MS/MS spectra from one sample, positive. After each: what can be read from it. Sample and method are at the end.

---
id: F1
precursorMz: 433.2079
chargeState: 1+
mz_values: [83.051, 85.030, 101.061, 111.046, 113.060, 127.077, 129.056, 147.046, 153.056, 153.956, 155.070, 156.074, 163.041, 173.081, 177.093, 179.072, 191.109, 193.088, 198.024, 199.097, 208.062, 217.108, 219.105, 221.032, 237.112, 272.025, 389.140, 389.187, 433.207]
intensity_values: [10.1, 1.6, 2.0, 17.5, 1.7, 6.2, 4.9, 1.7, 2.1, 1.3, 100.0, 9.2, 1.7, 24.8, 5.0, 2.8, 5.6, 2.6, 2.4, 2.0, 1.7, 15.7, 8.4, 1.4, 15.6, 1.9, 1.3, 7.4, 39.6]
annotation: [null, null, null, null, null, null, "C6H9O3+", null, null, null, "C8H11O3+", null, null, "C8H13O4+", null, null, null, null, null, null, null, "C10H17O5+", null, null, "C13H17O4+ (C7H16O6 lost)", null, null, null, "C20H33O10+ precursor"]
ID: [2M+H]+ of C10H16O5; best candidate, uncertain: Lactone G (AA-DEG), O=C1CCCCC(=O)OCCOCCO1. This ion alone may not settle the call. RT = 1.3 min

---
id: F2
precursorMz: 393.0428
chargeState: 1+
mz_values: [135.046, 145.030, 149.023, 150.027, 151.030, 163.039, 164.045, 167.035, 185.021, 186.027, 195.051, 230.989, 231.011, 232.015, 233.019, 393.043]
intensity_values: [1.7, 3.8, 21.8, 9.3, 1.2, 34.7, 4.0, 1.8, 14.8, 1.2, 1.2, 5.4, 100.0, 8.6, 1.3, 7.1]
annotation: [null, null, "C8H5O3+", null, null, "C9H7O3+", null, null, "C9H6NaO3+", null, null, null, "C6H8NaO8+ (C9H6O3 lost)", null, null, "C15H14NaO11+ precursor"]
ID: [M+Na]+ of C15H14O11; best candidate, uncertain: 2-O-Caffeoylhydroxycitric acid, O=C(O)CC(O)(C(=O)O)C(OC(=O)C=Cc1ccc(O)c(O)c1)C(=O)O. RT = 1.3 min.
Chance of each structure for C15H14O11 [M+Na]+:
2-O-Caffeoylhydroxycitric acid, O=C(O)CC(O)(C(=O)O)C(OC(=O)C=Cc1ccc(O)c(O)c1)C(=O)O, p=59%
none of these, p=41%

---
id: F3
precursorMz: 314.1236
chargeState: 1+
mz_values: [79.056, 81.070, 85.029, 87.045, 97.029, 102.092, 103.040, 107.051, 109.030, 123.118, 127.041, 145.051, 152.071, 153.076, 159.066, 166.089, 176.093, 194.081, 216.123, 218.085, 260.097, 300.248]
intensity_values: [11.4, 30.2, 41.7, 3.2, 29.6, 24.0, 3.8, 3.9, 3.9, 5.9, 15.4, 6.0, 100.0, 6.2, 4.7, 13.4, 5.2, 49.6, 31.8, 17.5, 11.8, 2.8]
annotation: [null, "C6H9+", "C4H5O2+", null, "C5H5O2+", "C5H12NO+", null, null, null, null, null, "C6H9O4+ (C8H11NO3 lost)", "C8H10NO2+ (C6H10O5 lost)", null, null, null, null, "C10H12NO3+ (C4H8O4 lost)", "C10H18NO4+ (C4H2O3 lost)", null, null, null]
ID: Ion C14H20NO7+, likely [M+H]+ of C14H19NO7; structure open. RT = 1.3 min.
Chance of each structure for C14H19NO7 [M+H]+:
O=C1C2CC=CCC2C(=O)N1C1OC(CO)C(O)C(O)C1O (in silico), p=20%
none of these, p=80%

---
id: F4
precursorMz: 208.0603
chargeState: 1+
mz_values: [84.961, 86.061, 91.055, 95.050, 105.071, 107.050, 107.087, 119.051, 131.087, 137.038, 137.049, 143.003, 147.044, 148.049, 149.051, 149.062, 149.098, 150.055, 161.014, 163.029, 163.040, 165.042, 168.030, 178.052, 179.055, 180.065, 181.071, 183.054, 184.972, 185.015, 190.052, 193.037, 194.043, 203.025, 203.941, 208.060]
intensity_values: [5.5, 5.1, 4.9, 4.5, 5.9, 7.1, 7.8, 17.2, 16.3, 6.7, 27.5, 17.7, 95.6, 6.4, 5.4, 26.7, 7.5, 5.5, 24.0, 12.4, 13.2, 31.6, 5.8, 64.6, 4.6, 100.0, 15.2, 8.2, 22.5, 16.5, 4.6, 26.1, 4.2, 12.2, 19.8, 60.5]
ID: Composition C10H10NO4+; not identified further. This scan alone may not settle the call. RT = 1.2 min

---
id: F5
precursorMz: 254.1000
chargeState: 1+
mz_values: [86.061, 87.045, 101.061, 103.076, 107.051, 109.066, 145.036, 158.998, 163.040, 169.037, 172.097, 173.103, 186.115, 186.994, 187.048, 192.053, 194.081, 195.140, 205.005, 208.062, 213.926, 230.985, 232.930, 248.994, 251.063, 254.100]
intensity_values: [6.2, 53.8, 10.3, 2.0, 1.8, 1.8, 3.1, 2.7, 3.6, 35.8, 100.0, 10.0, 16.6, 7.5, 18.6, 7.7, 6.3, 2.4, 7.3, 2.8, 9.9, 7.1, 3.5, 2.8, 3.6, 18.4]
annotation: ["C4H8NO+ (C6H9NaO4 lost)", "C4H7O2+ (C6H10NNaO3 lost)", null, null, null, null, null, null, null, null, "C8H14NO3+ (C2H3NaO2 lost)", null, null, null, null, null, "C10H12NO3+ (H5NaO2 lost)", null, null, null, null, null, null, null, null, "C10H17NNaO5+ precursor"]
ID: Ion C10H17NNaO5+, likely [M+Na]+ of C10H17NO5; structure open. RT = 1.2 min.
Chance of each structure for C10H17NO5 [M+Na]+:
2-[acetyl(2-acetyloxyethyl)amino]ethyl acetate, CC(=O)OCCN(CCOC(C)=O)C(C)=O, p=45%
none of these, p=55%

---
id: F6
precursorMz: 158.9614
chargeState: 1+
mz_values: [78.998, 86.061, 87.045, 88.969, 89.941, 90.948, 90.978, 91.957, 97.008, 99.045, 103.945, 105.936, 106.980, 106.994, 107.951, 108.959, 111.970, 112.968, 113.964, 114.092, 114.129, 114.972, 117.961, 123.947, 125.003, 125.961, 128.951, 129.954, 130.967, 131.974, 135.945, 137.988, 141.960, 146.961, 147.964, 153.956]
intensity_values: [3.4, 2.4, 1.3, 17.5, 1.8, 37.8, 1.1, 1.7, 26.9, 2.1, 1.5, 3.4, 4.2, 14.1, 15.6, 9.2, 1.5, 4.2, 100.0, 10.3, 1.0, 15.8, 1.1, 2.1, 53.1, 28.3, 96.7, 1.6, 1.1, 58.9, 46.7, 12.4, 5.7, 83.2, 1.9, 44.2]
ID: Reads as inorganic or metal-containing ion. RT = 1.2 min

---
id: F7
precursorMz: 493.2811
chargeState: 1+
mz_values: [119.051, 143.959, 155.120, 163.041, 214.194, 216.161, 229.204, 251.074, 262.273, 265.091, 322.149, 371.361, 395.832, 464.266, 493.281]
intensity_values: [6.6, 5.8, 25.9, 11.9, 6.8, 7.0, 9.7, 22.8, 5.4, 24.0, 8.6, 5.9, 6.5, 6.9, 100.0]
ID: Composition C28H37N4O4+; not identified further. This scan alone may not settle the call. RT = 1.3 min

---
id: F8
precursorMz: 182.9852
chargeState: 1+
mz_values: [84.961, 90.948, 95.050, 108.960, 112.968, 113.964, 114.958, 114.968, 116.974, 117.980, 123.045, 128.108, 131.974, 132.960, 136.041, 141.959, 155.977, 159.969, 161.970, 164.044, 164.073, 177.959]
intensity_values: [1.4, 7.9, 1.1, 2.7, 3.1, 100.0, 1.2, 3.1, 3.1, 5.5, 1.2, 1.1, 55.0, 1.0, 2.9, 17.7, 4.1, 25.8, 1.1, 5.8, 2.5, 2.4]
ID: Reads as inorganic or metal-containing ion. RT = 1.2 min

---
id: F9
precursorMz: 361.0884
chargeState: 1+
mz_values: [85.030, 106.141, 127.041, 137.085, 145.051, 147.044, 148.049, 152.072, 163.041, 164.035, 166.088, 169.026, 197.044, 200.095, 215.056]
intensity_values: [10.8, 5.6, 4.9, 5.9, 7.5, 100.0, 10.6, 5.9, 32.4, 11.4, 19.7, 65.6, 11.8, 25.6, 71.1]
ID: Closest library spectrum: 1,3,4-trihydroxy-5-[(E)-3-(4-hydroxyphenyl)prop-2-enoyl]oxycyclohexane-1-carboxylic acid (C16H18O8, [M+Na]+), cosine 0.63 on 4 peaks; too weak to name it. RT = 1.2 min

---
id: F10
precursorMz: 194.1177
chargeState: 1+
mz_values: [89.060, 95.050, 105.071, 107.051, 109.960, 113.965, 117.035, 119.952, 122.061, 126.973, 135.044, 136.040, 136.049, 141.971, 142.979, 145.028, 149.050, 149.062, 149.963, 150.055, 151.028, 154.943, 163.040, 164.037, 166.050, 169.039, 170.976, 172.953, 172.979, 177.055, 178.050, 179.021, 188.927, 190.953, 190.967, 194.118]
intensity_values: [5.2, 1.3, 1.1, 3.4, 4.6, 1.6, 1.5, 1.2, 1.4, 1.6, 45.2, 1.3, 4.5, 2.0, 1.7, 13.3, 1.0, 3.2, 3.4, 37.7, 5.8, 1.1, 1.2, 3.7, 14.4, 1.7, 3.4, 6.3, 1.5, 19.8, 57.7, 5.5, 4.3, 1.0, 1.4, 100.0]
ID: Ion formula probably C11H16NO2+. RT = 1.3 min

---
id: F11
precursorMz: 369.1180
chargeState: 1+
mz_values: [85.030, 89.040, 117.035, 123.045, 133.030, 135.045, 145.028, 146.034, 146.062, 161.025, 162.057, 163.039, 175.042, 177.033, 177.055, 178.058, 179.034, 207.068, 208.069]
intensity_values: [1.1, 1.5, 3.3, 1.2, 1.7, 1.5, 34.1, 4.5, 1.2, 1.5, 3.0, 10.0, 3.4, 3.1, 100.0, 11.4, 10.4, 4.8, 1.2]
annotation: [null, null, null, null, null, null, "C9H5O2+", null, null, null, null, "C9H7O3+", null, null, "C10H9O3+ (C7H12O6 lost)", null, "C9H7O4+ (C8H14O5 lost)", null, null]
ID: Likely 3-O-Feruloylquinic acid, COc1cc(C=CC(=O)OC2CC(O)(C(=O)O)CC(O)C2O)ccc1O or a close isomer (C17H20O9, [M+H]+). This scan alone may not settle the call. RT = 1.2 min.
Chance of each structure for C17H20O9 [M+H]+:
4-Feruloylquinic acid, COc1cc(C=CC(=O)OC2C(O)CC(O)(C(=O)O)CC2O)ccc1O, p=9%
3-O-Feruloylquinic acid, COc1cc(C=CC(=O)OC2CC(O)(C(=O)O)CC(O)C2O)ccc1O, p=7%
COc1ccc(C=CC(=O)OC2C(O)CC(O)(C(=O)O)CC2O)cc1O, p=3%
none of these, p=81%

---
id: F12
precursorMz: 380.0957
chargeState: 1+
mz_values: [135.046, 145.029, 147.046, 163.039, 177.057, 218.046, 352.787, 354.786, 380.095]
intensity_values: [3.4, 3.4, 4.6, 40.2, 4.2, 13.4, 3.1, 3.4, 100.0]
annotation: [null, "C9H5O2+", null, "C9H7O3+", "C13H7N+•", "C11H8NO4+ (C4H11NaO5 lost)", null, null, "C15H19NNaO9+ precursor"]
ID: [M+Na]+ of C15H19NO9; a weak lead is HMBOA + O-Hex, COc1ccc2c(c1)OC(OC1OC(CO)C(O)C(O)C1O)C(=O)N2 or something close to it. This scan alone may not settle the call. RT = 1.3 min.
Chance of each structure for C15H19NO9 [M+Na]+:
HMBOA + O-Hex, COc1ccc2c(c1)OC(OC1OC(CO)C(O)C(O)C1O)C(=O)N2, p=65%
cyclo-dopa 5-O-glucoside, O=C(O)C1Cc2cc(OC3OC(CO)C(O)C(O)C3O)c(O)cc2N1, p=7%
O=C1Nc2ccc(CO)cc2OC1OC1OC(CO)C(O)C(O)C1O, p=3%
none of these, p=25%

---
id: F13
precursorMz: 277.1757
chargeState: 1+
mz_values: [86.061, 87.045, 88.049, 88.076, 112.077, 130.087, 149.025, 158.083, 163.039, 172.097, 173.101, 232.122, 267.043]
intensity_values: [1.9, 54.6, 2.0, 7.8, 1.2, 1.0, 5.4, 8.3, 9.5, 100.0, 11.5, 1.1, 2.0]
annotation: [null, "C4H7O2+ (C8H18N2O3 lost)", null, "C4H10NO+ (C8H15NO4 lost)", null, null, null, null, null, "C8H14NO3+ (C4H11NO2 lost)", null, null, null]
ID: Ion formula probably C12H25N2O5+. RT = 1.2 min

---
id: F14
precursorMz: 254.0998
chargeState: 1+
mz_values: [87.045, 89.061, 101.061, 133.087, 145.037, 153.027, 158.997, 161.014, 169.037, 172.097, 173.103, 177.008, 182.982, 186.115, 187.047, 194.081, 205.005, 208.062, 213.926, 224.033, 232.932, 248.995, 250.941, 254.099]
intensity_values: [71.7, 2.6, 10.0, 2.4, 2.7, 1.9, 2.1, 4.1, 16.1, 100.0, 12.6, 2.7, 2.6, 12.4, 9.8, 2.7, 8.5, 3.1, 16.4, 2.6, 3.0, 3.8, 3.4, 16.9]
annotation: ["C4H7O2+ (C6H10NNaO3 lost)", null, null, null, null, null, null, null, null, "C8H14NO3+ (C2H3NaO2 lost)", null, null, null, null, null, null, null, null, null, null, null, null, null, "C10H17NNaO5+ precursor"]
ID: Ion C10H17NNaO5+, likely [M+Na]+ of C10H17NO5; structure open. RT = 1.3 min.
Chance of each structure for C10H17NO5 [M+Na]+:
2-[acetyl(2-acetyloxyethyl)amino]ethyl acetate, CC(=O)OCCN(CCOC(C)=O)C(C)=O, p=45%
none of these, p=55%

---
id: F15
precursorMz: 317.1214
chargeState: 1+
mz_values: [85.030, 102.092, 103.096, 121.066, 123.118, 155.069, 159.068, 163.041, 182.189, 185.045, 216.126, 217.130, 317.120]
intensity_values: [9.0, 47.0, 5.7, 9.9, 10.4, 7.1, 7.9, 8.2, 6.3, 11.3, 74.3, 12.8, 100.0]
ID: Ion formula probably C12H22NaO8+. This scan alone may not settle the call. RT = 1.3 min

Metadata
Organism or sample type: Zea mays
MS platform: Q-Exactive
Health: healthy
Method: Q-Exactive LC-MS/MS
Title: 3D-Maize I
